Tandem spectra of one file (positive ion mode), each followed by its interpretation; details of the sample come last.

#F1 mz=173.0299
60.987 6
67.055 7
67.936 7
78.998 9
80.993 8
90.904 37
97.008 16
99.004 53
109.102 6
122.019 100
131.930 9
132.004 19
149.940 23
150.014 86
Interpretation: Unknown. Observed at 60 s.

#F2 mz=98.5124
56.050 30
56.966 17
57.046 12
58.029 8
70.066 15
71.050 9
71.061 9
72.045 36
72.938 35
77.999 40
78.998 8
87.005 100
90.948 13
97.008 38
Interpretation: Unknown. Observed at 55 s.

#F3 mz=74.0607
56.050 38 C3H6N+ loss of H2O
57.034 10 C3H5O+ loss of NH3
57.071 1
74.061 100 precursor
Interpretation: Tentative composition C3H8NO+. Observed at 58 s.
Candidates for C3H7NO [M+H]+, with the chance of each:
- 0.15 2-aminoprop-2-en-1-ol, C=C(N)CO
- 0.11 N-Methylacetamide, CNC(C)=O
- 0.09 Propanamide, CCC(N)=O
- 0.08 3-aminoprop-2-en-1-ol, NC=CCO
- 0.07 Aminoacetone, CC(=O)CN
- 0.50 something else

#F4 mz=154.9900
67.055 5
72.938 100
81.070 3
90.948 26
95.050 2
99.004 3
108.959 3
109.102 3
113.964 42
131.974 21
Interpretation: Reads as iron adduct ion (FeC4H7N2O+). Observed at 57 s.

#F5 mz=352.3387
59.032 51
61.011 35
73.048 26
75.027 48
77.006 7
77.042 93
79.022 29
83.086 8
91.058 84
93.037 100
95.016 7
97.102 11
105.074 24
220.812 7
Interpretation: Low-mass fragments fit 97.102 C7H13+, 83.086 C6H11+. Observed at 52 s.

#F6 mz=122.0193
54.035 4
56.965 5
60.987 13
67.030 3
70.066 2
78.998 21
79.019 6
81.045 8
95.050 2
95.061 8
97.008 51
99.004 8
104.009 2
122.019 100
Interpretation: Unknown. Observed at 57 s.

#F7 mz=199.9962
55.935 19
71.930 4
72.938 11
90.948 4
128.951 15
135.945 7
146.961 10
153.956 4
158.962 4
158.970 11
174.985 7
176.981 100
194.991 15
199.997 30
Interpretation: Reads as inorganic or metal-containing ion. Observed at 48 s.

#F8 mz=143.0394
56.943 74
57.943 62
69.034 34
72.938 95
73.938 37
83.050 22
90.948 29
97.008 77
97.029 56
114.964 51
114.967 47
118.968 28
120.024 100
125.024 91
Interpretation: Low-mass fragments fit 83.050 C5H7O+, 69.034 C4H5O+. Observed at 53 s.

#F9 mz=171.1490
55.055 27 C4H7+
69.071 5 C5H9+
72.045 100 C3H6NO+ loss of C6H13N
83.086 24 C6H11+ loss of C3H8N2O
88.953 32
89.071 50 C3H9N2O+ loss of C6H10
93.037 5
97.008 11
106.964 6
107.001 5
130.017 13
147.969 5
148.019 6
171.149 91 precursor
Interpretation: Ion C9H19N2O+, likely [M+H]+ of C9H18N2O; structure open. Observed at 48 s.
Candidates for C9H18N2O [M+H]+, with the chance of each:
- 0.36 3-Cyclohexyl-1,1-dimethylurea, CN(C)C(=O)NC1CCCCC1
- 0.64 something else

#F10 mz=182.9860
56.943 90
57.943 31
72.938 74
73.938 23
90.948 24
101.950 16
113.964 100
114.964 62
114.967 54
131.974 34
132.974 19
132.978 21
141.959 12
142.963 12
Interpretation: Reads as inorganic or metal-containing ion. Observed at 51 s.

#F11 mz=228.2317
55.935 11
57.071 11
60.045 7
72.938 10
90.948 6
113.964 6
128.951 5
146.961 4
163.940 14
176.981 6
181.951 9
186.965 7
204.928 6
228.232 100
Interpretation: Tentative composition C14H30NO+. Observed at 58 s.

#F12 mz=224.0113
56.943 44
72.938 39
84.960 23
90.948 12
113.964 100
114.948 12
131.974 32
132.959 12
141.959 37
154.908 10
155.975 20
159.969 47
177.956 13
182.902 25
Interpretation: Reads as inorganic or metal-containing ion. Observed at 60 s.

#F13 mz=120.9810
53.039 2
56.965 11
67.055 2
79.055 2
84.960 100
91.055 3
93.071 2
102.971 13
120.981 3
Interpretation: Reads as inorganic or metal-containing ion. Observed at 64 s.

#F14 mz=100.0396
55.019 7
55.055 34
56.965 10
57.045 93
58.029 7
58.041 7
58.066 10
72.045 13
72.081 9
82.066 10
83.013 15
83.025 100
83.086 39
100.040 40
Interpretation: Tentative composition C4H6NO2+. This spectrum alone may not be enough to confirm it. Observed at 65 s.

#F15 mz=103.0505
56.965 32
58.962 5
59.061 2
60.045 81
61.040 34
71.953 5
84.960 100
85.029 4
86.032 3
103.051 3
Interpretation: Tentative composition C3H7N2O2+. This spectrum alone may not be enough to confirm it. Some main peaks are unassigned, so the spectrum may be mixed. Observed at 59 s.

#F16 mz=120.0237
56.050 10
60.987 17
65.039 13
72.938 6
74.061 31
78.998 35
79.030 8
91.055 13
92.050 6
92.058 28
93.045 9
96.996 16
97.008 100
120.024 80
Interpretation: Low-mass fragments fit 56.050 C3H6N+. Observed at 54 s.

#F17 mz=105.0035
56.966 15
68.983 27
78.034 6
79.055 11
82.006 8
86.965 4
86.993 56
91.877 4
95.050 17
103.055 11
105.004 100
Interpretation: Neutral losses: H2O to 86.993, 2 H2O to 68.983. Observed at 61 s.

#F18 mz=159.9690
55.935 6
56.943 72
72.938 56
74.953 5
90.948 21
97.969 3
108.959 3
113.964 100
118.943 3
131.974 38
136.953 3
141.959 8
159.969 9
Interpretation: Reads as inorganic or metal-containing ion. Observed at 57 s.

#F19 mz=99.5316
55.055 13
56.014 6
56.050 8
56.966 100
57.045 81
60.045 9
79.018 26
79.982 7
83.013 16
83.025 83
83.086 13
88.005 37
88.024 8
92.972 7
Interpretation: No annotation. Observed at 52 s.

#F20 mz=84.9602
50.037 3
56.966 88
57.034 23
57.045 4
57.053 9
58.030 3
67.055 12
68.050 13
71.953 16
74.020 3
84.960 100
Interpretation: Neutral losses: CO to 56.966. Observed at 64 s.

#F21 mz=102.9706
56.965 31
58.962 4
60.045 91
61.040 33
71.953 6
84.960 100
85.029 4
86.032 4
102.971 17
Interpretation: Reads as calcium adduct ion (CaC2H2NNa+). Observed at 66 s.

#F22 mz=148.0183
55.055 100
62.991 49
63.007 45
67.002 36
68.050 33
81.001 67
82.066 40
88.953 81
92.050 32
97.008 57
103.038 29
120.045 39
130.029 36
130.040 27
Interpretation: Low-mass fragments fit 68.050 C4H6N+, 55.055 C4H7+. Observed at 51 s.

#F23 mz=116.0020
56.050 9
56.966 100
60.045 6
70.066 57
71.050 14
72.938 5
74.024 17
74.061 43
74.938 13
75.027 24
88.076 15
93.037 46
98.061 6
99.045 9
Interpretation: Not annotated. Observed at 54 s.

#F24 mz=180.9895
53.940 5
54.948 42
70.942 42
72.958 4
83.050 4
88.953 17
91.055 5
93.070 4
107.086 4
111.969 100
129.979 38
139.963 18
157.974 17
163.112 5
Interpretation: Reads as inorganic or metal-containing ion. A better scan would help confirm this. Observed at 61 s.

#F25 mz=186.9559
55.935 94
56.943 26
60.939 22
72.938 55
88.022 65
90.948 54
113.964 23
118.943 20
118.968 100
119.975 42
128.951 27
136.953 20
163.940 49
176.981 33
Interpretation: Reads as inorganic or metal-containing ion. Observed at 63 s.

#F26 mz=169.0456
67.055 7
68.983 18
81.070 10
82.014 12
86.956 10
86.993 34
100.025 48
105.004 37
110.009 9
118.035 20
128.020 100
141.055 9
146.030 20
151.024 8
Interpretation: Reads as magnesium adduct ion (MgC5H9N2O3+). Observed at 51 s.

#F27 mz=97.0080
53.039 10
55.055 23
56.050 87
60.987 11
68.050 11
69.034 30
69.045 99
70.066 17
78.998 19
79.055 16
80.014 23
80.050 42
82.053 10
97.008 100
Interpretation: Neutral losses: H2O to 78.998, 2 H2O to 60.987. Observed at 55 s.

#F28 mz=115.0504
55.019 7 C3H3O+ loss of CH4N2O
55.935 16
59.050 6 C3H7O+ loss of CN2O
67.030 100 C3H3N2+ loss of CH4O2
69.034 9
69.071 31
72.045 6 C3H6NO+ loss of HNCO
72.938 24
73.040 9 C2H5N2O+ loss of C2H2O
73.938 14
87.045 13
88.040 7 C3H6NO2+ loss of HCN
90.948 7
115.051 27 precursor
Interpretation: Tentative composition C4H7N2O2+. Observed at 51 s.

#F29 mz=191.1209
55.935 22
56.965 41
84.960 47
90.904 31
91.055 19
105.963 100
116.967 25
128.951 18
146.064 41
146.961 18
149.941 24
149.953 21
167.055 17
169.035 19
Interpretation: Neutral losses: C2H7N to 146.064. Observed at 60 s.

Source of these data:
Organism: Arabidopsis thaliana
MS platform: Q Exactive
Material: leaves
Extract: methanol-water (1:1)
Method: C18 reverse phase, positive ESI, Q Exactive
Treatment: wounding
Time: 3 h after wounding
Setting: ambient light
Genotype: sulfotransferase 2a mutant
Dataset: Athaliana WT mutant 0-6h positive mode
Accession: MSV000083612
